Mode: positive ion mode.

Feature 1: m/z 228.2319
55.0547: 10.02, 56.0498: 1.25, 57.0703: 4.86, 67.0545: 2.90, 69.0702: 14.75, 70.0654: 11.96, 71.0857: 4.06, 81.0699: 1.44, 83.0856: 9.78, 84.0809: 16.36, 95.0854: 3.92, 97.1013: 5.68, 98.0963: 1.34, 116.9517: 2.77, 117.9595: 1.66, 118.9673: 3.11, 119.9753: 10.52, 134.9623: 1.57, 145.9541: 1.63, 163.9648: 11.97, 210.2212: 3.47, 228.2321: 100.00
C14H30NO+; most likely C14H29NO as [M+H]+. No structure assigned. Elutes at 5.4 min.
Assigned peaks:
55.0547 C4H7+
56.0498 C3H6N+
57.0703 C4H9+
67.0545 C5H7+
69.0702 C5H9+
70.0654 C4H8N+
71.0857 C5H11+
81.0699 C6H9+
83.0856 C6H11+
84.0809 C5H10N+
95.0854 C7H11+
97.1013 C7H13+
98.0963 C6H12N+
210.2212 C14H28N+ loss of H2O
228.2321 precursor

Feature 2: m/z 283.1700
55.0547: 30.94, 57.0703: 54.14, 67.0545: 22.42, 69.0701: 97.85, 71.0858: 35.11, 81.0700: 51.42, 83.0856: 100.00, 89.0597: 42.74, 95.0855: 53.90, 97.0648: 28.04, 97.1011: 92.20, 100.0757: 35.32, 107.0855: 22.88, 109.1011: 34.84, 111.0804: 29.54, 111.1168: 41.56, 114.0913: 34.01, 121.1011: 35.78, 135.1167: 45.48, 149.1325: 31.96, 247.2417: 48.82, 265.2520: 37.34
Best ion formula, uncertain: C19H23O2+. May be an in-source fragment. Elutes at 5.3 min.
Assigned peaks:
55.0547 C4H7+
57.0703 C4H9+
67.0545 C5H7+
69.0701 C5H9+
71.0858 C5H11+
81.0700 C6H9+
83.0856 C6H11+
95.0855 C7H11+
97.0648 C6H9O+
97.1011 C7H13+
107.0855 C8H11+
109.1011 C8H13+
111.0804 C7H11O+
111.1168 C8H15+
121.1011 C9H13+
135.1167 C10H15+
149.1325 C11H17+

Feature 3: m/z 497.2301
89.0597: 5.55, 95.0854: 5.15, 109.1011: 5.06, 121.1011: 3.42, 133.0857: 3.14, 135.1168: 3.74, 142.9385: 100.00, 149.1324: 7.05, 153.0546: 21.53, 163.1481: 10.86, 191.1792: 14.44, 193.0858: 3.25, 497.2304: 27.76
By mass alone: 163.1481 C12H19+, 153.0546 C8H9O3+, 149.1324 C11H17+, 109.1011 C8H13+, 95.0854 C7H11+, 89.0597 C4H9O2+. Elutes at 5.4 min.

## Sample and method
Source given for the study: environmental samples
MS platform: Q Exactive
Preparation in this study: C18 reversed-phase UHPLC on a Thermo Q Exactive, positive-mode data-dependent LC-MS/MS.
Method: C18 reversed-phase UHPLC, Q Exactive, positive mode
Dataset: EMP 500 Metabolomics
Repository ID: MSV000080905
